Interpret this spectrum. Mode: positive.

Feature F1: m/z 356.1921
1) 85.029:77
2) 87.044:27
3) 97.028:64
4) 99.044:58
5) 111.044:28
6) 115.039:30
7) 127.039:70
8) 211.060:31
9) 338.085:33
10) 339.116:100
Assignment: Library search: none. No confident formula. Small ions: 127.039 C6H7O3+, 115.039 C5H7O3+, 111.044 C6H7O2+, 99.044 C5H7O2+, 97.028 C5H5O2+, 87.044 C4H7O2+, 85.029 C4H5O2+. RT = 1.3 min

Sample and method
Source given for the study: environmental samples
Mass spectrometer: Q Exactive
Run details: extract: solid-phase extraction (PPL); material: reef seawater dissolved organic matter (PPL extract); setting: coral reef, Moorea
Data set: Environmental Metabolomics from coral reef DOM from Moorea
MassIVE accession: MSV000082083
